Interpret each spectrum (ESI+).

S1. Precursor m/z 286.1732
{"peak_list": [[83.087, 77, "C6H11+"], [84.084, 178], [86.098, 138, "C5H12N+"], [87.044, 75, "C4H7O2+"], [99.038, 75], [101.073, 110], [116.069, 253, "C5H10NO2+"], [120.081, 84, "C8H10N+"], [121.029, 68, "C7H5O2+"], [137.065, 73], [141.102, 103, "C7H13N2O+"], [142.050, 103, "C6H8NO3+"], [152.056, 164], [153.040, 628], [169.097, 155, "C8H13N2O2+"], [171.111, 91, "C8H15N2O2+"], [173.088, 106], [187.108, 640, "C8H15N2O3+ loss of C5H9NO"], [189.122, 70, "C8H17N2O3+ loss of C5H7NO"], [197.076, 82], [197.122, 131], [199.070, 73, "C8H11N2O4+ loss of C5H13N"], [201.099, 73, "C12H13N2O+ loss of CH11NO3"], [229.025, 328], [246.109, 75], [256.139, 87], [259.723, 122], [286.173, 999, "C13H24N3O4+ precursor"]]}
Call: Tentative composition C13H24N3O4+. A better scan would help confirm this. (p = 0.69). RT = 1.5 min.
Ranked candidates for C13H23N3O4 [M+H]+: Ala-Pro-Val, CC(N)C(=O)N1CCCC1C(=O)NC(C(=O)O)C(C)C, p=41%; not listed, p=59%

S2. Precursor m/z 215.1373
{"peak_list": [[101.108, 29, "C5H13N2+"], [110.071, 24], [116.070, 588, "C5H10NO2+ loss of C5H9NO"], [117.076, 36], [118.088, 38], [125.073, 28], [159.111, 24, "C7H15N2O2+ loss of C3H4O"], [197.089, 27], [198.075, 127], [198.111, 92, "C10H16NO3+ loss of NH3"], [200.126, 146], [215.138, 999, "C10H19N2O3+ precursor"]]}
Call: Likely formula C10H18N2O3 ([M+H]+, ion C10H19N2O3+). (p = 0.83). RT = 1.5 min

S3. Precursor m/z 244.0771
{"peak_list": [[112.050, 967], [203.050, 66, "C6H12NaO6+ loss of C2H3N"], [244.078, 999, "C8H15NNaO6+ precursor"]]}
Call: Likely formula C8H15NO6 ([M+Na]+, ion C8H15NNaO6+). Likely class: Organooxygen compounds. (p = 0.75). RT = 0.3 min.
Ranked candidates for C8H15NO6 [M+Na]+: N-Acetyl-D-Mannosamine, CC(=O)NC(C=O)C(O)C(O)C(O)CO, p=21%; N-acetylglucosamine, CC(=O)NC1C(O)OC(CO)C(O)C1O, p=11%; not listed, p=68%

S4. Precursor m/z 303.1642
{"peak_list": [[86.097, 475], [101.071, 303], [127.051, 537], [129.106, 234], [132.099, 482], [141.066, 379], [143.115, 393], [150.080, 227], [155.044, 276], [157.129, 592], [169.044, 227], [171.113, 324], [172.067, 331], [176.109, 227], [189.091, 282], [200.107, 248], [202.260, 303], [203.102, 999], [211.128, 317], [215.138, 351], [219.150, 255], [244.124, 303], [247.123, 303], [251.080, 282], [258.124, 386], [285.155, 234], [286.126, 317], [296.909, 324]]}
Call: Losses from the precursor: H2O to 285.155. Fragments with one fitting formula: 101.071 C4H9N2O+, 86.097 C5H12N+. Commonly read as 86.097 (leucine or isoleucine immonium), though other structures fit. Formula: undetermined. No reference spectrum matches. RT = 1.4 min

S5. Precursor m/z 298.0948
{"peak_list": [[86.097, 185, "C5H12N+"], [87.100, 59], [120.080, 56, "C8H10N+"], [129.102, 69, "C6H13N2O+"], [136.061, 999, "C5H6N5+ protonated adenine"], [137.063, 112], [141.102, 58, "C7H13N2O+"], [163.041, 53, "C6H11O3S+"], [164.091, 123, "C7H10N5+"], [169.096, 169, "C8H13N2O2+"], [187.104, 56], [208.059, 157, "C11H6N5+ loss of H10O3S"], [229.154, 353], [296.135, 51], [296.161, 63], [298.095, 363, "C11H16N5O3S+ precursor"]]}
Call: Likely 5'-methylthioadenosine, CSCC1OC(n2cnc3c(N)ncnc32)C(O)C1O (C11H15N5O3S, [M+H]+). (p = 0.77). RT = 1.8 min.
Ranked candidates for C11H15N5O3S [M+H]+: 5'-methylthioadenosine, CSCC1OC(n2cnc3c(N)ncnc32)C(O)C1O, p=77%; CSC1C(O)C(CO)OC1n1cnc2c(N)ncnc21, p=5%; not listed, p=18%

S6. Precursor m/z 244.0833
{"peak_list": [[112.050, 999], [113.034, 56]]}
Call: Formula candidates: C10H15ClN3O2+ (score 0.10, explains 58%). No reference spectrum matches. RT = 0.3 min

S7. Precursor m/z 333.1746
{"peak_list": [[100.039, 81, "C4H6NO2+"], [101.071, 112, "C4H9N2O+"], [112.029, 109], [119.089, 118], [120.082, 393], [127.089, 84], [131.050, 95, "C9H7O+"], [155.082, 126], [157.100, 84, "C12H13+"], [159.107, 90], [166.057, 132], [166.085, 999, "C9H12NO2+"], [167.086, 174], [171.076, 163], [186.120, 154], [189.125, 84], [193.073, 98], [193.103, 87], [213.085, 90], [214.117, 182], [215.093, 95], [215.134, 138, "C8H20N2NaO3+"], [217.079, 222], [238.126, 84], [331.190, 123], [331.229, 109], [331.261, 138], [333.175, 306, "C16H26N2NaO4+ precursor"]]}
Call: Likely formula C16H26N2O4 ([M+Na]+, ion C16H26N2NaO4+). A better scan would help confirm this. (p = 0.72). RT = 0.7 min

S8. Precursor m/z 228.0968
{"peak_list": [[81.034, 57, "C5H5O+"], [84.958, 66], [98.975, 53], [112.050, 999, "C4H6N3O+"], [112.993, 40], [116.071, 51, "C5H10NO2+"], [125.986, 61], [134.035, 57, "C6H4N3O+ loss of C3H10O3"], [158.010, 55], [162.019, 40], [162.907, 47], [163.082, 40], [176.023, 42], [177.973, 47], [184.094, 53], [206.034, 59], [206.127, 66], [211.136, 66], [212.087, 47], [222.049, 49]]}
Call: Composition C9H14N3O4+; not identified further. A better scan would help confirm this. (p = 0.95). RT = 0.5 min.
Ranked candidates for C9H13N3O4 [M+H]+: Deoxycytidine, N=c1ccn(C2CC(O)C(CO)O2)c(O)n1, p=27%; not listed, p=73%

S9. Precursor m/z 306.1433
{"peak_list": [[84.082, 352, "C5H10N+"], [86.098, 999, "C5H12N+"], [88.039, 232, "C3H6NO2+"], [110.070, 420, "C5H8N3+"], [116.070, 138, "C5H10NO2+"], [120.079, 242, "C8H10N+"], [129.100, 326, "C6H13N2O+"], [130.065, 180, "C9H8N+"], [132.101, 280, "C6H14NO2+"], [146.063, 140], [147.113, 134, "C6H15N2O2+"], [156.073, 146], [159.093, 154], [166.086, 140, "C9H12NO2+"], [173.128, 178], [175.117, 368], [185.128, 158, "C9H17N2O2+"], [188.068, 739, "C11H10NO2+"], [201.123, 170, "C9H17N2O3+"], [205.094, 547, "C11H13N2O2+"], [223.112, 136], [245.115, 136], [271.148, 140], [287.100, 142], [291.174, 182], [298.691, 152], [304.190, 182], [306.142, 885, "C15H20N3O4+ precursor"]]}
Call: Tentative composition C15H20N3O4+. Another ion of the same compound would help confirm this. (p = 0.51). RT = 2.0 min

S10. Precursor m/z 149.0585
{"peak_list": [[79.055, 246, "C6H7+ loss of C3H2O2"], [84.044, 214], [84.960, 270], [87.010, 130], [91.054, 93, "C7H7+ loss of C2H2O2"], [93.092, 205], [102.046, 200], [102.064, 167], [102.970, 98], [103.053, 572, "C8H7+ loss of CH2O2"], [105.074, 177], [107.050, 837, "C7H7O+ loss of C2H2O"], [120.977, 70], [121.013, 60], [130.966, 246], [131.049, 669, "C9H7O+ loss of H2O"], [131.947, 121], [132.001, 167], [132.015, 149], [146.027, 98], [146.107, 130], [149.059, 999, "C9H9O2+ precursor"]]}
Call: Likely formula C9H8O2 ([M+H]+, ion C9H9O2+). (p = 0.72). RT = 1.0 min

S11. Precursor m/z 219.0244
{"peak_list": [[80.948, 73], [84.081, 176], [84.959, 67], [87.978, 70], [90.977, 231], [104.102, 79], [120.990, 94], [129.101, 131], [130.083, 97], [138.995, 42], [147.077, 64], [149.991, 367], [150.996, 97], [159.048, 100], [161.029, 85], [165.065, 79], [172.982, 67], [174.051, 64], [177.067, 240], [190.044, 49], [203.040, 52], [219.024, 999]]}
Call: Likely inorganic or metal-containing ion. A better scan would help confirm this. (p = 0.72). RT = 0.3 min

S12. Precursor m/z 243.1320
{"peak_list": [[81.035, 87, "C5H5O+"], [86.100, 107], [95.063, 73], [99.044, 146, "C5H7O2+"], [110.025, 135, "C5H4NO2+"], [117.055, 146, "C5H9O3+"], [120.064, 70, "C4H10NO3+"], [125.073, 70], [127.051, 999, "C5H7N2O2+"], [132.101, 304, "C6H14NO2+"], [143.114, 158], [147.113, 76, "C6H15N2O2+ loss of C5H4O2"], [153.056, 73, "C8H9O3+ loss of C3H10N2O"], [156.076, 70], [157.132, 68, "C8H17N2O+ loss of C3H2O3"], [176.113, 68], [185.100, 98], [186.109, 76], [197.128, 121, "C10H17N2O2+ loss of CH2O2"], [198.125, 169], [224.095, 84], [226.040, 82], [226.124, 87], [235.137, 90], [237.026, 96], [239.117, 82], [241.150, 84], [243.134, 526, "C11H19N2O4+ precursor"]]}
Call: Tentative composition C11H19N2O4+. (p = 0.68). RT = 1.5 min

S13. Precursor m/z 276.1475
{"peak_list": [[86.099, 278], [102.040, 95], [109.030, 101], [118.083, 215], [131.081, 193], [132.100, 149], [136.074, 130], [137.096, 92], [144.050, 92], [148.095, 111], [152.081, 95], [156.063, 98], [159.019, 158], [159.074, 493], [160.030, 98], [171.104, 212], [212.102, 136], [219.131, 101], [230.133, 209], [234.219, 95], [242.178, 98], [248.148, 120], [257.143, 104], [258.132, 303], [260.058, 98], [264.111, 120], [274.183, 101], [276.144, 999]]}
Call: Formula: undetermined. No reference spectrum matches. RT = 0.8 min

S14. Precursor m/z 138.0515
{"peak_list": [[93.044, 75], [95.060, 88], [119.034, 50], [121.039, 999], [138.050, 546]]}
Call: Tentative composition C5H9NNaO2+. Another ion of the same compound would help confirm this. RT = 0.3 min

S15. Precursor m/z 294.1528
{"peak_list": [[97.033, 55], [120.081, 235, "C8H10N+"], [128.106, 56, "C7H14NO+"], [132.102, 58, "C6H14NO2+"], [138.057, 51], [143.056, 56], [144.065, 50, "C6H10NO3+"], [147.075, 74], [148.034, 43], [183.059, 55], [193.071, 44, "C7H13O6+"], [198.018, 44], [210.113, 78, "C11H16NO3+ loss of CH8O4"], [212.130, 58], [216.122, 56, "C10H18NO4+ loss of C2H6O3"], [230.136, 225, "C11H20NO4+ loss of CH2O2 + H2O"], [231.137, 50], [248.143, 102], [249.052, 42], [258.132, 126, "C12H20NO5+ loss of 2 H2O"], [259.135, 62], [262.071, 43], [268.000, 42], [275.144, 47], [276.142, 999, "C12H22NO6+ loss of H2O"], [277.144, 172], [278.142, 52], [294.150, 454, "C12H24NO7+ precursor"]]}
Call: Likely formula C12H23NO7 ([M+H]+, ion C12H24NO7+). (p = 0.82). RT = 0.9 min

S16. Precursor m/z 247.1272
{"peak_list": [[85.024, 49], [86.098, 91, "C5H12N+"], [87.058, 95], [114.039, 56], [116.071, 53, "C5H10NO2+"], [118.087, 128, "C5H12NO2+"], [120.080, 67, "C8H10N+"], [133.102, 65], [134.059, 68, "C8H8NO+"], [138.050, 81], [143.018, 51], [150.060, 56], [166.089, 51], [171.109, 58], [183.109, 158], [184.116, 61], [188.088, 53], [193.074, 56], [200.128, 246], [207.970, 49], [214.059, 68], [227.031, 74], [228.137, 191], [228.220, 54], [229.116, 999, "C10H17N2O4+ loss of H2O"], [230.120, 63], [245.098, 51], [247.131, 314, "C10H19N2O5+ precursor"]]}
Call: Tentative composition C10H19N2O5+. (p = 0.60). RT = 0.6 min

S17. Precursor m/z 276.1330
{"peak_list": [[84.046, 151], [84.081, 220, "C5H10N+"], [86.097, 664, "C5H12N+"], [113.072, 115, "C5H9N2O+"], [114.053, 143, "C5H8NO2+"], [116.110, 115], [118.063, 132, "C8H8N+"], [120.081, 538, "C8H10N+"], [129.064, 110, "C5H9N2O2+"], [130.079, 154], [132.079, 332, "C9H10N+"], [136.073, 154], [143.121, 154], [144.077, 189], [146.059, 187, "C9H8NO+"], [147.102, 140], [156.074, 123, "C6H10N3O2+"], [159.096, 140], [163.081, 118], [168.089, 110], [188.071, 999, "C11H10NO2+ loss of C3H8N2O"], [189.071, 203], [205.097, 974, "C11H13N2O2+ loss of C3H5NO"], [214.131, 140], [229.139, 129], [244.161, 112], [251.146, 143], [276.131, 672, "C14H18N3O3+ precursor"]]}
Call: Likely formula C14H17N3O3 ([M+H]+, ion C14H18N3O3+). (p = 0.84). RT = 2.0 min.
Ranked candidates for C14H17N3O3 [M+H]+: Alanyl-tryptophan, CC(N)C(=O)NC(Cc1c[nH]c2ccccc12)C(=O)O, p=48%; tryptophylalanine, CC(NC(=O)C(N)Cc1c[nH]c2ccccc12)C(=O)O, p=4%; CC(N)C(=O)NC(Cc1cc2ccccc2[nH]1)C(=O)O, p=3%; not listed, p=45%

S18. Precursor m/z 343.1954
{"peak_list": [[84.080, 102, "C5H10N+"], [86.097, 320, "C5H12N+"], [116.070, 267, "C5H10NO2+"], [136.073, 122], [143.115, 120, "C7H15N2O+"], [155.079, 188], [157.095, 90, "C7H13N2O2+"], [167.079, 99, "C8H11N2O2+"], [173.092, 102, "C7H13N2O3+"], [183.110, 118, "C4H15N4O4+"], [185.092, 200, "C8H13N2O3+"], [201.122, 121, "C9H17N2O3+"], [213.087, 246, "C9H13N2O4+"], [215.138, 90, "C10H19N2O3+"], [228.132, 293, "C10H18N3O3+"], [229.120, 252], [229.153, 903, "C11H21N2O3+"], [230.116, 106, "C14H16NO2+"], [230.156, 307], [239.135, 327], [267.137, 99], [268.138, 113], [309.145, 402], [325.178, 124], [326.174, 258], [327.185, 97], [341.684, 130], [343.198, 999, "C15H27N4O5+ precursor"]]}
Call: Tentative composition C15H27N4O5+. A better scan would help confirm this. (p = 0.81). RT = 1.9 min.
Ranked candidates for C15H26N4O5 [M+H]+: Asn-Pro-Ile, CCC(C)C(NC(=O)C1CCCN1C(=O)C(N)CC(N)=O)C(=O)O, p=14%; Asn-Pro-Leu, CC(C)CC(NC(=O)C1CCCN1C(=O)C(N)CC(N)=O)C(=O)O, p=4%; not listed, p=82%

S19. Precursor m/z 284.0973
{"peak_list": [[132.099, 47], [135.033, 47], [136.071, 97, "C3H10N3O3+"], [152.056, 999, "C5H6N5O+"], [153.041, 72, "C5H5N4O2+"], [153.059, 93], [154.085, 108, "C8H12NO2+"], [284.100, 62, "C10H14N5O5+ precursor"]]}
Call: [M+H]+ of C10H13N5O5; a weak lead is Guanosine, Nc1nc2c(ncn2C2OC(CO)C(O)C2O)c(=O)[nH]1 or something close to it. (p = 0.69). RT = 0.6 min

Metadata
Organism or sample type: Mus musculus
Instrument: maXis
Study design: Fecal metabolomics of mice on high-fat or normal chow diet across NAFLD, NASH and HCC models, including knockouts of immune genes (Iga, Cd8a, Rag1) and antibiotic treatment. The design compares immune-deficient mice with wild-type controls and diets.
Material: feces
Health: FVB, NASH driven HCC, no IgA
Strain: FVB
Antibiotics: none
Time: 5 months
Genotype: Iga knockout
Treatment: high-fat diet
Method: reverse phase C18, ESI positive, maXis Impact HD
Extract: ethanol-water (9:1)
Title: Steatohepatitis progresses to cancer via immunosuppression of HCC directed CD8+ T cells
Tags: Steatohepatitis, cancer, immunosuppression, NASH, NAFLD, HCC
